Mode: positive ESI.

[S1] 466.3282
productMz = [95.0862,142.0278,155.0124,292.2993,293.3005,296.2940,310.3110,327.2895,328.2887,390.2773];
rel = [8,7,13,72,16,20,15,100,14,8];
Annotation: A weak lead: LPE O-18:1, C23H48NO6P, [M+H]+. This scan alone may not settle the call. (p = 0.57). Retention 3.9 min.
Assigned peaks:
390.2773 = C20H41NO4P+
327.2895 = C20H39O3+
310.3110 = C20H40NO+
296.2940 = C19H38NO+
292.2993 = C20H38N+
95.0862 = C7H11+

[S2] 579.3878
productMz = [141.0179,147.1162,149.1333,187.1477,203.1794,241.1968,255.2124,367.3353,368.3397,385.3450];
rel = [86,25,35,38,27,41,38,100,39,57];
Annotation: The ion is C33H55O8+. Retention 4.0 min.

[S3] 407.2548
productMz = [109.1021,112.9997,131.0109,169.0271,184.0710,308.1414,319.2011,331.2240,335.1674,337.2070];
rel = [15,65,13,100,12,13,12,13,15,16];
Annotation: Ion formula probably C20H40O6P+. This scan alone may not settle the call. Retention 4.0 min.

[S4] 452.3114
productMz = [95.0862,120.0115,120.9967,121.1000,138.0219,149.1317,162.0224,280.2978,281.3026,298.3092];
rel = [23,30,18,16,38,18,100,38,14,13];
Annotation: Ion formula probably C22H47NO6P+. This scan alone may not settle the call. (p = 0.72). Retention 4.1 min.
Assigned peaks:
298.3092 = C19H40NO+
149.1317 = C11H17+
121.1000 = C9H13+
95.0862 = C7H11+

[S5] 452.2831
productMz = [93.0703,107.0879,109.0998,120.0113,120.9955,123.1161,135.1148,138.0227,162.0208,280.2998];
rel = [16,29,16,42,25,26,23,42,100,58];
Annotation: Ion formula probably C25H42NO4S+. This scan alone may not settle the call. (p = 0.76). Retention 4.1 min.
Assigned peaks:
280.2998 = C19H38N+
162.0208 = C5H8NO3S+
138.0227 = C3H8NO3S+
123.1161 = C9H15+
120.9955 = C3H5O3S+
120.0113 = C3H6NO2S+
93.0703 = C7H9+

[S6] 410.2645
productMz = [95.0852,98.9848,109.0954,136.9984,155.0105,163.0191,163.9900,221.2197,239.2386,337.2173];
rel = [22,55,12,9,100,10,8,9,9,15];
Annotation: Ion formula probably C19H41NO6P+. This scan alone may not settle the call. (p = 0.75). Retention 4.1 min.
Assigned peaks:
155.0105 = C3H8O5P+
98.9848 = H4O4P+
95.0852 = C7H11+

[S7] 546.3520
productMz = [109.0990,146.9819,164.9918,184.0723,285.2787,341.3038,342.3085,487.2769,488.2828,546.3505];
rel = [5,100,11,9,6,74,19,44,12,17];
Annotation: Likely the lipid LPC 18:0 (C26H54NO7P, [M+Na]+). (p = 0.76). Retention 4.2 min.
Assigned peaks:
546.3505 = precursor
487.2769 = C23H45NaO7P+
341.3038 = C21H41O3+
285.2787 = C18H37O2+
164.9918 = C2H7NaO5P+
146.9819 = C2H5NaO4P+

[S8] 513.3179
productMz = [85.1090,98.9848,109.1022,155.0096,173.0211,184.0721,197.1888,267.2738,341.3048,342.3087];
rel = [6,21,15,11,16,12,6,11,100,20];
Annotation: Likely the lipid LPG 18:0 (C24H49O9P, [M+H]+). (p = 0.76). Retention 4.2 min.
Assigned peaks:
341.3048 = C21H41O3+
197.1888 = C13H25O+
184.0721 = C9H12O4+•
173.0211 = C3H10O6P+
155.0096 = C3H8O5P+
98.9848 = H4O4P+

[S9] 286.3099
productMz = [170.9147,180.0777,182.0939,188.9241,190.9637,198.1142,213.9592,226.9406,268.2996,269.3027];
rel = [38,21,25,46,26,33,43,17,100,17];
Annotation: Ion formula probably C18H40NO+. Some main peaks are unassigned, so the spectrum may be mixed. Retention 4.2 min.

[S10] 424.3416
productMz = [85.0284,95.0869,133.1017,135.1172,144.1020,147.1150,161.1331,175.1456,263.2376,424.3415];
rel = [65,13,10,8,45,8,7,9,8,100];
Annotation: The ion is C25H46NO4+. This scan alone may not settle the call. (p = 0.96). Retention 4.2 min.
Assigned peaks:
424.3415 = precursor
161.1331 = C12H17+
144.1020 = C7H14NO2+
135.1172 = C10H15+
133.1017 = C10H13+
85.0284 = C4H5O2+

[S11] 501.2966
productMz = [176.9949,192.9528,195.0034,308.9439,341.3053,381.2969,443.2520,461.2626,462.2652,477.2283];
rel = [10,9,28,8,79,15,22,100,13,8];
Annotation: Ion formula probably C24H47NaO7P+. Another ion of the same compound would help confirm this. (p = 0.58). Retention 4.3 min.
Assigned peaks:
461.2626 = C21H43NaO7P+
443.2520 = C21H41NaO6P+
381.2969 = C21H42NaO4+
341.3053 = C21H41O3+
195.0034 = C3H9NaO6P+

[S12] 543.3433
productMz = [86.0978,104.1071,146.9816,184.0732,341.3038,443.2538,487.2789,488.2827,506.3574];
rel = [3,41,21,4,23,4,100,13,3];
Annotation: Ion formula probably C27H53NaO7P+. Another ion of the same compound would help confirm this. (p = 0.59). Retention 4.4 min.
Assigned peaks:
487.2789 = C23H45NaO7P+
341.3038 = C21H41O3+
146.9816 = C2H5NaO4P+

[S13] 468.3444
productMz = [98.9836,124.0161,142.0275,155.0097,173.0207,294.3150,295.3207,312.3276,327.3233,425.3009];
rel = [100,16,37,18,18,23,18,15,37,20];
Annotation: A weak lead: LPE O-18:0, C23H50NO6P, [M+H]+. (p = 0.59). Retention 4.4 min.
Assigned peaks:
425.3009 = C21H46O6P+
294.3150 = C20H40N+
173.0207 = C3H10O6P+
155.0097 = C3H8O5P+
124.0161 = C2H7NO3P+
98.9836 = H4O4P+

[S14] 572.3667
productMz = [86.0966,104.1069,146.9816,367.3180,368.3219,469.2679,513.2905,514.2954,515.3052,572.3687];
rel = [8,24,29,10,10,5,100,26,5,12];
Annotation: The ion is C28H56NNaO7P+. Retention 4.5 min.

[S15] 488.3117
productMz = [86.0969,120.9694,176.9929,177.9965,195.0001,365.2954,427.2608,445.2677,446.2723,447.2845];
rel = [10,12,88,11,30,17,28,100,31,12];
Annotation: Likely the lipid LPE O-18:1 (C23H48NO6P, [M+Na]+). (p = 0.75). Retention 4.5 min.
Assigned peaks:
445.2677 = C21H43NaO6P+
176.9929 = C3H7NaO5P+
86.0969 = C5H12N+

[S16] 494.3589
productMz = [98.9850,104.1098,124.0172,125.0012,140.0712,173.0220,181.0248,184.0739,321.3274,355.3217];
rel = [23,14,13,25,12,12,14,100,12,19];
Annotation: The ion is C25H53NO6P+. This scan alone may not settle the call. (p = 0.92). Retention 4.6 min.
Assigned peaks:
184.0739 = C5H15NO4P+
181.0248 = C5H10O5P+
140.0712 = C7H10NO2+
98.9850 = H4O4P+
Ranked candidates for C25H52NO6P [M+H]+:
CCCCCCCCCCCCCCCCC(COP(=O)([O-])OCC[N+](C)(C)C)OC(C)=O, p=0.06
something else, p=0.94

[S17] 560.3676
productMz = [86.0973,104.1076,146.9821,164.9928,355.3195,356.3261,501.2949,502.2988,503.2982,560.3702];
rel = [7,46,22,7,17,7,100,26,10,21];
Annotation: A weak lead: LPC 19:0, C27H56NO7P, [M+Na]+. (p = 0.53). Retention 4.6 min.
Assigned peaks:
560.3702 = precursor
501.2949 = C24H47NaO7P+
355.3195 = C22H43O3+
164.9928 = C2H7NaO5P+
146.9821 = C2H5NaO4P+
104.1076 = C5H14NO+

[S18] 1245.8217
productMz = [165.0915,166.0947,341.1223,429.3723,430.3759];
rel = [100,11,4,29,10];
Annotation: Ion formula probably C70H117O18+. Class: Prenol lipids. (p = 0.77). Retention 4.7 min.
Assigned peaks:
429.3723 = C29H49O2+
341.1223 = C16H21O8+
165.0915 = C10H13O2+

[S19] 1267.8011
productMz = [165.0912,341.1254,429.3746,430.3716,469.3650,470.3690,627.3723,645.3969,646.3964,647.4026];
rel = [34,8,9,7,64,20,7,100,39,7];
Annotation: The ion is C70H116NaO18+. Some main peaks are unassigned, so the spectrum may be mixed. Retention 4.7 min.

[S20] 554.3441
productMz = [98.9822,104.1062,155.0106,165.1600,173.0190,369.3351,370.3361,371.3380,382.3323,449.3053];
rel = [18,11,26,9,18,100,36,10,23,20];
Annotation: Likely the lipid LPS 20:0 (C26H52NO9P, [M+H]+). (p = 0.73). Retention 4.8 min.
Assigned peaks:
382.3323 = C23H44NO3+
369.3351 = C23H45O3+
155.0106 = C3H8O5P+
104.1062 = C5H14NO+

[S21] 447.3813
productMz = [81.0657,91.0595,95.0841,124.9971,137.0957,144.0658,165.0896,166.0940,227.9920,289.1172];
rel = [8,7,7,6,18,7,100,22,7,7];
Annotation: Ion formula probably C29H51O3+. This scan alone may not settle the call. Retention 4.9 min.

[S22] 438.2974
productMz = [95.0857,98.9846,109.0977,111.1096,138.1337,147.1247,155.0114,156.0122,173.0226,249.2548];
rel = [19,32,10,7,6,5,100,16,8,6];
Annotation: Ion formula probably C21H45NO6P+. Retention 5.0 min.

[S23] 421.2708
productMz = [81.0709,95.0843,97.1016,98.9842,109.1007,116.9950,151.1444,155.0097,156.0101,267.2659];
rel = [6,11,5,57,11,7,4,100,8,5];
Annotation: Likely formula C21H41O6P ([M+H]+, ion C21H42O6P+). (p = 0.71). Retention 5.0 min.
Assigned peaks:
155.0097 = C3H8O5P+
109.1007 = C8H13+
98.9842 = H4O4P+
97.1016 = C7H13+

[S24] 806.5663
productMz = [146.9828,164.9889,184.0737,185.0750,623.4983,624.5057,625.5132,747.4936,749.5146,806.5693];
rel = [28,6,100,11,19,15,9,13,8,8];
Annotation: Likely formula C46H80NO8P ([M+H]+, ion C46H81NO8P+). Class: Glycerophospholipids. (p = 0.90). Retention 5.1 min.
Assigned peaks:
806.5693 = precursor
747.4936 = C43H72O8P+
625.5132 = C34H74O7P+
623.4983 = C34H72O7P+
184.0737 = C5H15NO4P+

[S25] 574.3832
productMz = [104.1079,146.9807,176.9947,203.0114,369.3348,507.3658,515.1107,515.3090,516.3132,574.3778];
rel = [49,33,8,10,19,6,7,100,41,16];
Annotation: A weak lead: LPC 20:0, C28H58NO7P, [M+Na]+. This scan alone may not settle the call. (p = 0.55). Retention 5.2 min.
Assigned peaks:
574.3778 = precursor
515.3090 = C25H49NaO7P+
369.3348 = C23H45O3+
146.9807 = C2H5NaO4P+

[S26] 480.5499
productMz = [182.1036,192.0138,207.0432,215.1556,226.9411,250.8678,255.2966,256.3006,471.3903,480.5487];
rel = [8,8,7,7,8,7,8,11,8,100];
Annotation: Ion formula probably C33H70N+. Retention 5.2 min.

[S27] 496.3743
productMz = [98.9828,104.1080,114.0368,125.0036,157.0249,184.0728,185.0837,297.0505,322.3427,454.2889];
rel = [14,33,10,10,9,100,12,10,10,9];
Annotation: A weak lead: LPC O-17:0, C25H54NO6P, [M+H]+. (p = 0.59). Retention 5.3 min.
Assigned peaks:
184.0728 = C5H15NO4P+
157.0249 = C3H10O5P+

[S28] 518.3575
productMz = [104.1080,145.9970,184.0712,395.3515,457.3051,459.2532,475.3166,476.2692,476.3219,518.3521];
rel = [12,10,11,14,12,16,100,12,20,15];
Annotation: A weak lead: LPE O-20:0, C25H54NO6P, [M+Na]+. This scan alone may not settle the call. (p = 0.56). Retention 5.3 min.
Assigned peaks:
518.3521 = precursor
475.3166 = C23H49NaO6P+
457.3051 = C23H47NaO5P+
145.9970 = C2H6NNaO3P+

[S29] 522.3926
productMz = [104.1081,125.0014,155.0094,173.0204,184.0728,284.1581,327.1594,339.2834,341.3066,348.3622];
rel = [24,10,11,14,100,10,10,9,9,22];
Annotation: Ion formula probably C27H57NO6P+. (p = 0.89). Retention 5.4 min.
Assigned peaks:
348.3622 = C24H46N+
184.0728 = C5H15NO4P+
173.0204 = C3H10O6P+
155.0094 = C3H8O5P+

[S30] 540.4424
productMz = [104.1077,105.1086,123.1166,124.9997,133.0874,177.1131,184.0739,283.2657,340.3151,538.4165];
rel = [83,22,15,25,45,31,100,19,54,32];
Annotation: Small ions: 123.1166 C9H15+. Retention 5.5 min.

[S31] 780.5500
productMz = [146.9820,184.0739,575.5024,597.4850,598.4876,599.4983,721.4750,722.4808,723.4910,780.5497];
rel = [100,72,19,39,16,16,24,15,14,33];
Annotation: A weak lead: PC 34:2, C42H80NO8P, [M+Na]+. (p = 0.60). Retention 5.5 min.
Assigned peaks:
780.5497 = precursor
723.4910 = C39H73NaO8P+
721.4750 = C39H71NaO8P+
599.4983 = C37H68NaO4+
146.9820 = C2H5NaO4P+

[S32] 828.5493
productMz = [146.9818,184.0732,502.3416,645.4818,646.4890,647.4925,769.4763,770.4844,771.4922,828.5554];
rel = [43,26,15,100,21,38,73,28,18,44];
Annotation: Likely formula C46H80NO8P ([M+Na]+, ion C46H80NNaO8P+). Class: Glycerophospholipids. (p = 0.76). Retention 5.7 min.
Assigned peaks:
828.5554 = precursor
771.4922 = C43H73NaO8P+
770.4844 = C43H72NaO8P+•
769.4763 = C43H71NaO8P+
146.9818 = C2H5NaO4P+

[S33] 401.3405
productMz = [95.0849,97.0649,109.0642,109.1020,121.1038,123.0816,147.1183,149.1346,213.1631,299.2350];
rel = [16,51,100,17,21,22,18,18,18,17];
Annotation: Likely formula C27H44O2 ([M+H]+, ion C27H45O2+). (p = 0.88). Retention 5.8 min.
Assigned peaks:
213.1631 = C16H21+
109.0642 = C7H9O+
97.0649 = C6H9O+
95.0849 = C7H11+
Ranked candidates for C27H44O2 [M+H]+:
CC(C)CC(O)CC(C)C1CCC2C3CCC4=CC(=O)CCC4(C)C3CCC12C, p=0.35
CC(C)CCCC(C)C1(O)CCC2C3CCC4=CC(=O)CCC4(C)C3CCC21C, p=0.07
3-oxocholest-4-en-26-ol, CC(CO)CCCC(C)C1CCC2C3CCC4=CC(=O)CCC4(C)C3CCC12C, p=0.05
something else, p=0.53

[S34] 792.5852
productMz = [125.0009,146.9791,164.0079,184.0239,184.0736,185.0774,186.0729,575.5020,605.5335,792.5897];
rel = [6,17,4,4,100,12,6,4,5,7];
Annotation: Likely formula C46H84NO8P ([M+H-H2O]+, ion C46H83NO7P+). Class: Glycerophospholipids. (p = 0.82). Retention 6.1 min.
Assigned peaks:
792.5897 = precursor
575.5020 = C37H67O4+
184.0736 = C5H15NO4P+

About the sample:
Source: Mus musculus
Instrument: impact
Study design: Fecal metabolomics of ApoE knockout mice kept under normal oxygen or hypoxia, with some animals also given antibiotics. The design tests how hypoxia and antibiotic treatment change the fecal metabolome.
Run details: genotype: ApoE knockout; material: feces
Title: ApoE-Knockout Mice Hypoxia Antibiotics
Accession: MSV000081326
